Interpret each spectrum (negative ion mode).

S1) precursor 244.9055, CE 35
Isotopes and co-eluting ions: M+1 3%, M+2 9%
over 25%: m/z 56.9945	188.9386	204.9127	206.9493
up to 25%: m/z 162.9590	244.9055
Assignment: Reads as inorganic or metal-containing ion. Elutes at 25.0 min.

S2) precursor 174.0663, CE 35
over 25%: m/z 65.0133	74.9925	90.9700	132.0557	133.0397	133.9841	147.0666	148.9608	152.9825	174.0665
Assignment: Mass differences fit C2H2O to 132.0557. Elutes at 21.6 min.

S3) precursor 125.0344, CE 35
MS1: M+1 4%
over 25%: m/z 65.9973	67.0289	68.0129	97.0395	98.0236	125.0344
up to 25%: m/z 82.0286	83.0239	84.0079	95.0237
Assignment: Mass differences fit HCN to 98.0236, CO to 97.0395, CH2O to 95.0237, C2H2O to 83.0239. Elutes at 24.9 min.

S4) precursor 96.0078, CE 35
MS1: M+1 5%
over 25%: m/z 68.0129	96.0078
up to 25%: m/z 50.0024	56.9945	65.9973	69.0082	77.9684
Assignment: Mass differences fit CO to 68.0129, CH2O2 to 50.0024. Elutes at 25.0 min.

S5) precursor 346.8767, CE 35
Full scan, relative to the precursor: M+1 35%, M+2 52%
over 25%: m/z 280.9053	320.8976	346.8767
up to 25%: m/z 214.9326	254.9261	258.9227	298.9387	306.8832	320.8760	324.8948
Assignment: Reads as inorganic or metal-containing ion. Elutes at 22.4 min.

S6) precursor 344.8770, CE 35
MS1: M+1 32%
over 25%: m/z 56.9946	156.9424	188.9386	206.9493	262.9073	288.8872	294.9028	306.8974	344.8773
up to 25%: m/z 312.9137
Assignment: Reads as inorganic or metal-containing ion. Elutes at 23.7 min.

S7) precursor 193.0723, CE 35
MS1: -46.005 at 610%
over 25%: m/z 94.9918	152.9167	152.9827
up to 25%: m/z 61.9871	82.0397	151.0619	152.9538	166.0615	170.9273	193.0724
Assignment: Ion formula probably C7H13O6-. This ion alone may not settle the call. Some main peaks are unassigned, so the spectrum may be mixed. Elutes at 21.5 min.

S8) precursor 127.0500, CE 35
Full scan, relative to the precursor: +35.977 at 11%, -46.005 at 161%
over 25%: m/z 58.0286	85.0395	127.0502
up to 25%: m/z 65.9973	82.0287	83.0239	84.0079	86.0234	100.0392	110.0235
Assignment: Mass differences fit NH3 to 110.0235, HCN to 100.0392, C2H2O to 85.0395. Elutes at 23.9 min.

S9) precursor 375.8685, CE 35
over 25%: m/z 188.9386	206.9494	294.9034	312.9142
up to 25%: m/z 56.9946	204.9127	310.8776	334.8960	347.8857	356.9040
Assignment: Reads as inorganic or metal-containing ion. Elutes at 25.0 min.

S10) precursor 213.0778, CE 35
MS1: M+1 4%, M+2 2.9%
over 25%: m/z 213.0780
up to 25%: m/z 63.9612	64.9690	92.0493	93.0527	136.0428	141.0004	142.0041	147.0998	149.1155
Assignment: Not annotated. Elutes at 24.8 min.

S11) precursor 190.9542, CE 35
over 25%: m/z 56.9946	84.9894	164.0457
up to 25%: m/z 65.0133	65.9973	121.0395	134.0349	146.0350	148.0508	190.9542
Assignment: Unassigned. Elutes at 24.8 min.

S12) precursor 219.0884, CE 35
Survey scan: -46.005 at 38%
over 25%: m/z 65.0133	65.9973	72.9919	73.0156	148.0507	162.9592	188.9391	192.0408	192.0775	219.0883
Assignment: Mass differences fit HCN to 192.0775. Elutes at 24.9 min.

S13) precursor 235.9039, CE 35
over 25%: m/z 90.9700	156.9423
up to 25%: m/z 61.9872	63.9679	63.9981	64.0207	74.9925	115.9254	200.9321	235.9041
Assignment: Reads as inorganic or metal-containing ion. Elutes at 21.7 min.

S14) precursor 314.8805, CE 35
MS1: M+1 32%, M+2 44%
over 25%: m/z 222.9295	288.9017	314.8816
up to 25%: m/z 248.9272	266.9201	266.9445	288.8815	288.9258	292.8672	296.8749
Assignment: Reads as inorganic or metal-containing ion. This scan alone may not settle the call. Elutes at 21.9 min.

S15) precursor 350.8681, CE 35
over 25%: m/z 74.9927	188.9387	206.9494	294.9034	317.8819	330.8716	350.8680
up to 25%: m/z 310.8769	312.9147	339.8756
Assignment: Reads as inorganic or metal-containing ion. Elutes at 23.6 min.

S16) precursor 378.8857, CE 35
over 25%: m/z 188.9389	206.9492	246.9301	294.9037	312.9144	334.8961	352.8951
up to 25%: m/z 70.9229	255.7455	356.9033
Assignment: Reads as inorganic or metal-containing ion. Elutes at 24.5 min.

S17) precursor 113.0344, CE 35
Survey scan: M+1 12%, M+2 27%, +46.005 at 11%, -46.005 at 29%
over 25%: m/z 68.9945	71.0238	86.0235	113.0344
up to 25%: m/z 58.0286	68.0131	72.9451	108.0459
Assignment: Mass differences fit HCN to 86.0235, C2H2O to 71.0238. Elutes at 21.3 min.

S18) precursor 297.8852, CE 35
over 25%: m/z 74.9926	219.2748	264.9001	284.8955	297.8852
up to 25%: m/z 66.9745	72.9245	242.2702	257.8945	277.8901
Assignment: Reads as inorganic or metal-containing ion. Elutes at 22.2 min.

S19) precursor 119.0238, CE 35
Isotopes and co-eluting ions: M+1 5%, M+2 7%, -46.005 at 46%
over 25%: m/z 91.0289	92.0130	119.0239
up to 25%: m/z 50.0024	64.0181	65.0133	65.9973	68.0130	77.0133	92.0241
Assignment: Mass differences fit HCN to 92.0130, CO to 91.0289, C2H2O to 77.0133. Elutes at 23.6 min.

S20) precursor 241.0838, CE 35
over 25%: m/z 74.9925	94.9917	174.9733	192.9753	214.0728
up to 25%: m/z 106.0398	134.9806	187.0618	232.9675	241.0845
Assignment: Mass differences fit HCN to 214.0728. Elutes at 23.3 min.

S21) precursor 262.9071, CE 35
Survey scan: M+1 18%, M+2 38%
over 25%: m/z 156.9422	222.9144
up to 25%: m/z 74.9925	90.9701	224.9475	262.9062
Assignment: Reads as inorganic or metal-containing ion. Elutes at 21.8 min.

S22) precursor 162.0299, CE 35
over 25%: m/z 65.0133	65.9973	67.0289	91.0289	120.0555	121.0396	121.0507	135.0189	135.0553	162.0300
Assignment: Mass differences fit HCN to 135.0189. The spectrum may be mixed. Elutes at 23.3 min.

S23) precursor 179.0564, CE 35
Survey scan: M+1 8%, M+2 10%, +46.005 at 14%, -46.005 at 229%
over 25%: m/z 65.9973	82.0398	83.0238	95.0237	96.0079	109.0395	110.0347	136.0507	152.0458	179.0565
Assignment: Mass differences fit HCN to 152.0458, HNCO to 136.0507. Elutes at 23.1 min.

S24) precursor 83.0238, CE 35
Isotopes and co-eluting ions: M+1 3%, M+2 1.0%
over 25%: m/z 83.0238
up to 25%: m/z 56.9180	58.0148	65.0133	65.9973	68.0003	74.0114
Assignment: Mass differences fit NH3 to 65.9973, H2O to 65.0133. Elutes at 25.0 min.

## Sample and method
MS platform: Q Exactive
Sample: method: HILIC negative mode DDA; run type: blank
Dataset: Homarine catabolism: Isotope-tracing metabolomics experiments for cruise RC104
